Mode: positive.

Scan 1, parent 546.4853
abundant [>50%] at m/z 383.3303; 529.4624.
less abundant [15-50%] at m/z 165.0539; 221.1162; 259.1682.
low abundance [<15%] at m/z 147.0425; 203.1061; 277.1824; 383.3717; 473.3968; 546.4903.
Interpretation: [M+NH4]+ of C35H60O3; a weak lead is CCCCCCCCCCCCCCCCCCOC(=O)C=Cc1cc(C(C)(C)C)c(O)c(C(C)(C)C)c1 or something close to it. tR 8.4 min.
Candidates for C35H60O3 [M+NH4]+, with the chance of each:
  65% CCCCCCCCCCCCCCCCCCOC(=O)C=Cc1cc(C(C)(C)C)c(O)c(C(C)(C)C)c1
  35% none of these
Annotated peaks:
  165.0539 C9H9O3+
  203.1061 C13H15O2+
  221.1162 C13H17O3+
  259.1682 C17H23O2+
  473.3968 C31H53O3+ loss of C4H11N
  529.4624 C35H61O3+ loss of NH3
  546.4903 precursor

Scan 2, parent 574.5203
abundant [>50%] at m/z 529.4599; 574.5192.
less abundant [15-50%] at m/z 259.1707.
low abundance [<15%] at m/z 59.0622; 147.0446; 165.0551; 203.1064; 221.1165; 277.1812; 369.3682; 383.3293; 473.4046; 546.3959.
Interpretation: Likely formula C37H64O3 ([M+NH4]+, ion C37H68NO3+). tR 8.4 min.
Candidates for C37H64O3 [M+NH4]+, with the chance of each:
  20% CCCCCCCCCCCCCCCCCCCCOC(=O)C=Cc1cc(C(C)(C)C)c(O)c(C(C)(C)C)c1 (in silico)
  80% none of these
Annotated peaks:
  147.0446 C9H7O2+
  165.0551 C9H9O3+
  203.1064 C13H15O2+
  221.1165 C13H17O3+
  259.1707 C17H23O2+
  529.4599 C35H61O3+ loss of C2H7N
  574.5192 precursor

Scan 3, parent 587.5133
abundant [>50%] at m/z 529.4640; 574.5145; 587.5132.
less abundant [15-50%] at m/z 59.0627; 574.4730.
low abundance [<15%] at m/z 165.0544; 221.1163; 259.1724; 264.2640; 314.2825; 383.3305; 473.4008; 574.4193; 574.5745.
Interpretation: Composition C37H67N2O3+; not identified further. Another ion of the same compound would help confirm this. tR 8.4 min.

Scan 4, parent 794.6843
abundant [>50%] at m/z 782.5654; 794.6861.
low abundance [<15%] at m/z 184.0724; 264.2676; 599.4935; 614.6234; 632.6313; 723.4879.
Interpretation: Tentative composition C48H92NO7+. A better scan would help confirm this. tR 8.5 min.

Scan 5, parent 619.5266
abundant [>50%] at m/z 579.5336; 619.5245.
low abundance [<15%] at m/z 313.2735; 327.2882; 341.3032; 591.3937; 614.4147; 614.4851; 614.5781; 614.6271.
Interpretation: Tentative composition C37H72NaO5+. tR 8.5 min.
Annotated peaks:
  313.2735 C19H37O3+
  327.2882 C20H39O3+
  341.3032 C21H41O3+
  619.5245 precursor

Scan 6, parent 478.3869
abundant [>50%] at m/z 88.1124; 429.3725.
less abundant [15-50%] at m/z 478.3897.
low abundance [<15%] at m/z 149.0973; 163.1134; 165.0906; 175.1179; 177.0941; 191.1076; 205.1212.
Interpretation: Tentative composition C29H52NO4+. tR 8.5 min.
Annotated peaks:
  88.1124 C5H14N+
  165.0906 C10H13O2+
  205.1212 C13H17O2+
  478.3897 precursor

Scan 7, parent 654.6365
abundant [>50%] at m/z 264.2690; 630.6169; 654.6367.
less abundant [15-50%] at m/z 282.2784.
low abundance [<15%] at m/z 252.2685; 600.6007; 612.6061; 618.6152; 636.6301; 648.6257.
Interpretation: Likely formula C41H83NO4 ([M+H]+, ion C41H84NO4+). Likely class: Sphingolipids. tR 8.5 min.
Annotated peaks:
  252.2685 C17H34N+
  264.2690 C18H34N+
  282.2784 C18H36NO+
  636.6301 C41H82NO3+ loss of H2O
  654.6367 precursor

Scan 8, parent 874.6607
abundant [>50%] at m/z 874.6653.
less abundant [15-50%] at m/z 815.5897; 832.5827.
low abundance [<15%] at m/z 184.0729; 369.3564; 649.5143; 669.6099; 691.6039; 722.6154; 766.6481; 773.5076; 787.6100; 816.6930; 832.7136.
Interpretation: Tentative composition C50H94NNaO7P+. Another ion of the same compound would help confirm this. tR 8.6 min.

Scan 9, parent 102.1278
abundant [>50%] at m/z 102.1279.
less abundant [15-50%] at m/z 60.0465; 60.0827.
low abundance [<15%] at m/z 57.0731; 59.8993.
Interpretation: Tentative composition C6H16N+. tR 8.6 min.

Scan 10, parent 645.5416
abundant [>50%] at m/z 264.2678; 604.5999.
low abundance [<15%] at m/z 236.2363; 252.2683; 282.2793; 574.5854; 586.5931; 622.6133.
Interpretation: Composition C39H74NaO5+; not identified further. Another ion of the same compound would help confirm this. Much of the strong signal is not assigned to this ion. tR 8.6 min.

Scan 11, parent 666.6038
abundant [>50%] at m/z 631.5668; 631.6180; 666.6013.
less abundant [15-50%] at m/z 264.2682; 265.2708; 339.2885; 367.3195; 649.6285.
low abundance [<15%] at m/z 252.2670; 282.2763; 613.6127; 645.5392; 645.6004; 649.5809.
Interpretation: Composition C41H80NO5+; not identified further. Likely class: Glycerolipids. tR 8.6 min.
Annotated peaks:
  264.2682 C18H34N+
  339.2885 C21H39O3+
  367.3195 C23H43O3+
  631.5668 C41H75O4+ loss of H2O + NH3
  666.6013 precursor

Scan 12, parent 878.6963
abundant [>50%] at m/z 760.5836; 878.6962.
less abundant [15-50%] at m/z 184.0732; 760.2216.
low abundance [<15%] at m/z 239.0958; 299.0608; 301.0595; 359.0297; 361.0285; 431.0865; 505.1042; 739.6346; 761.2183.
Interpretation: Tentative composition C52H97NO7P+. tR 8.6 min.

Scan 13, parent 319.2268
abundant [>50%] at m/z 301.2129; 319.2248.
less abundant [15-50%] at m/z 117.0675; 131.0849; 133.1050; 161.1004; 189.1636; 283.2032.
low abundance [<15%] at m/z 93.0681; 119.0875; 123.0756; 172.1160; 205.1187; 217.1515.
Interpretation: Composition C20H31O3+; not identified further. tR 8.6 min.

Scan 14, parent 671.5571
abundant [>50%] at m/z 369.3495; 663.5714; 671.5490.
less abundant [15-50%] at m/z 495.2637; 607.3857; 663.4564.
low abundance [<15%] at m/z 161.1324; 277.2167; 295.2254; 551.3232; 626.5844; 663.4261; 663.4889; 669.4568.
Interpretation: Tentative composition C41H76NaO5+. Another ion of the same compound would help confirm this. tR 8.6 min.

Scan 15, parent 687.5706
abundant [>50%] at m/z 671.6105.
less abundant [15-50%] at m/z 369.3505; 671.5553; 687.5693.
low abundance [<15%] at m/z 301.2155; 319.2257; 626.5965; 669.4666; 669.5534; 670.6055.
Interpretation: Tentative composition C47H75O3+. A better scan would help confirm this. Much of the strong signal is not assigned to this ion. tR 8.6 min.

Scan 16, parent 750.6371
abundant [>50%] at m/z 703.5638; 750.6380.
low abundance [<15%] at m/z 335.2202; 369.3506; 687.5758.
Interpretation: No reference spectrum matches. Candidate ion formulas, none certain: C49H84NO4+, score 0.17. tR 8.6 min.

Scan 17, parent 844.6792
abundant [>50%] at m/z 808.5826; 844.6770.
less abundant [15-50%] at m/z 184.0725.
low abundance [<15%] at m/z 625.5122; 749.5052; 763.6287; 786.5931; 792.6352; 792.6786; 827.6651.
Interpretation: Tentative composition C48H95NO8P+. tR 8.6 min.

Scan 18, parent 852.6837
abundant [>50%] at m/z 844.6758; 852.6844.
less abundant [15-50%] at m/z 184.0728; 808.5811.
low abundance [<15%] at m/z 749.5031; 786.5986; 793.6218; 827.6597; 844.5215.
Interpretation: Tentative composition C50H95NO7P+. A better scan would help confirm this. tR 8.6 min.

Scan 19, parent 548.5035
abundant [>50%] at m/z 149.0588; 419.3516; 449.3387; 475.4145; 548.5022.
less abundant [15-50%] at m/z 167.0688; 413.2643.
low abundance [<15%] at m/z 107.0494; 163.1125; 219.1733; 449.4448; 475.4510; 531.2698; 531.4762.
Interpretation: [M+NH4]+ of C35H62O3; probably Irganox 1076, CCCCCCCCCCCCCCCCCCOC(=O)CCc1cc(C(C)(C)C)c(O)c(C(C)(C)C)c1 or a near isomer. Likely class: Fatty Acyls. tR 8.7 min.
Candidates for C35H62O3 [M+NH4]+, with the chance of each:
  48% Irganox 1076, CCCCCCCCCCCCCCCCCCOC(=O)CCc1cc(C(C)(C)C)c(O)c(C(C)(C)C)c1
  3% octadecyl 3-(2,3-ditert-butyl-4-hydroxyphenyl)propanoate, CCCCCCCCCCCCCCCCCCOC(=O)CCc1ccc(O)c(C(C)(C)C)c1C(C)(C)C
  49% none of these
Annotated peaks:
  107.0494 C7H7O+
  149.0588 C9H9O2+
  163.1125 C11H15O+
  219.1733 C15H23O+
  419.3516 C27H47O3+ loss of C8H19N
  475.4145 C31H55O3+ loss of C4H11N
  475.4510 C32H59O2+ loss of C3H7NO
  531.4762 C35H63O3+ loss of NH3
  548.5022 precursor

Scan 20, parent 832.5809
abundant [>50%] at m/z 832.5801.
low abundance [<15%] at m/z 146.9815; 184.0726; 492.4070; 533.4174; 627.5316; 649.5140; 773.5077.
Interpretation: Likely formula C46H84NO8P ([M+Na]+, ion C46H84NNaO8P+). Likely class: Glycerophospholipids. tR 8.7 min.
Annotated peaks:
  146.9815 C2H5NaO4P+
  773.5077 C43H75NaO8P+ loss of C3H9N
  832.5801 precursor

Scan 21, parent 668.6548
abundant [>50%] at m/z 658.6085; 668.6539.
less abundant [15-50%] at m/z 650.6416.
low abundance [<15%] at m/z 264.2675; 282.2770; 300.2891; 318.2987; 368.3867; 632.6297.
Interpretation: Composition C42H86NO4+; not identified further. tR 8.8 min.

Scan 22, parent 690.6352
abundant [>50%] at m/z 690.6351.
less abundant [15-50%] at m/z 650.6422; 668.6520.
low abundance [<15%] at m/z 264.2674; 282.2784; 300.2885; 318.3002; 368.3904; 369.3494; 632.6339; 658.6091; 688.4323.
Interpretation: Composition C42H85NNaO4+; not identified further. Another ion of the same compound would help confirm this. tR 8.8 min.

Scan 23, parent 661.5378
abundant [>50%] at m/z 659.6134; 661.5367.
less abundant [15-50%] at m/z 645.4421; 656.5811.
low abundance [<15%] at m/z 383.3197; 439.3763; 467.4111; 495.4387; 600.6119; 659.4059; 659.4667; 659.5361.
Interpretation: Composition C39H74NaO6+; not identified further. Another ion of the same compound would help confirm this. Much of the strong signal is not assigned to this ion. tR 8.8 min.

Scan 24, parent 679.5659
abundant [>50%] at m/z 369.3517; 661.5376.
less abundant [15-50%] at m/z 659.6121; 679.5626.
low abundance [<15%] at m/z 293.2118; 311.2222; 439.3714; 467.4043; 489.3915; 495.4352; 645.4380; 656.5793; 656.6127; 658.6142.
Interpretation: Tentative composition C45H75O4+. Much of the strong signal is not assigned to this ion. tR 8.8 min.

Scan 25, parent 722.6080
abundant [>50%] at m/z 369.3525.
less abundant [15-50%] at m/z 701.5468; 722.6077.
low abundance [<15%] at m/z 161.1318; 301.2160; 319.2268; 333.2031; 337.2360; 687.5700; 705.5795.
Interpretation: Probably CE 20:4;O2, C47H76O4, as [M+NH4]+. tR 8.8 min.
Annotated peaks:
  369.3525 C27H45+
  687.5700 C47H75O3+ loss of H2O + NH3
  722.6077 precursor

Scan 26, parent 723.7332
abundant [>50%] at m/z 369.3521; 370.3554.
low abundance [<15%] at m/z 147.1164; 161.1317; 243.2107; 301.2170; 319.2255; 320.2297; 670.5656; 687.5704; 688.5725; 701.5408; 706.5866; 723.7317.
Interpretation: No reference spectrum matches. Candidate ion formulas, none certain: C46H95N2O3+, score 0.66. The first would be C46H94N2O3 as [M+H]+. tR 8.8 min.

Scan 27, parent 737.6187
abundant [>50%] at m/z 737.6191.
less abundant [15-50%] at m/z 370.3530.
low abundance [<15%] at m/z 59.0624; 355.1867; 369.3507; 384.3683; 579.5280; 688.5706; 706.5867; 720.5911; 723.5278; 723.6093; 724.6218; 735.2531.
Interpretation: Tentative composition C47H81N2O4+. Another ion of the same compound would help confirm this. tR 8.8 min.

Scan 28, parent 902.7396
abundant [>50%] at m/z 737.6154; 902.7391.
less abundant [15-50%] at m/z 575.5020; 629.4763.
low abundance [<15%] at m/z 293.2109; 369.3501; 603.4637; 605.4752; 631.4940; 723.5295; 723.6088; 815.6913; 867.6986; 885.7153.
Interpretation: Composition C55H100NO8+; not identified further. Likely class: Glycerolipids. A better scan would help confirm this. tR 8.8 min.
Annotated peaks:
  293.2109 C18H29O3+
  575.5020 C37H67O4+
  605.4752 C37H65O6+
  629.4763 C39H65O6+
  631.4940 C39H67O6+
  737.6154 C44H83NO7+•
  885.7153 C55H97O8+ loss of NH3
  902.7391 precursor

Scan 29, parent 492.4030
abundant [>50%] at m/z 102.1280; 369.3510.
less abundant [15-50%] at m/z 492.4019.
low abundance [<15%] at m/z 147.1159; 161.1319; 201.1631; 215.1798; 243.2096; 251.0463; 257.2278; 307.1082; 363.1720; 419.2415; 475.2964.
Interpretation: Tentative composition C30H54NO4+. A better scan would help confirm this. tR 8.9 min.
Annotated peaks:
  102.1280 C6H16N+
  147.1159 C11H15+
  161.1319 C12H17+
  215.1798 C16H23+
  257.2278 C19H29+
  369.3510 C27H45+ loss of C3H9NO4
  492.4019 precursor

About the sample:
Sample origin: Mus musculus
Preparation in this study: Plasma from 10-month-old offspring analysed by untargeted QTOF LC-MS; pooled plasma, experiment pool and lipid standard runs included.
Material: plasma
Treatment: maternal Western diet plus BPA
Time: 10 months
Title: Metabolomics Workbench ST000670 - GNPS - Exposure to high fat diets and bisphenol
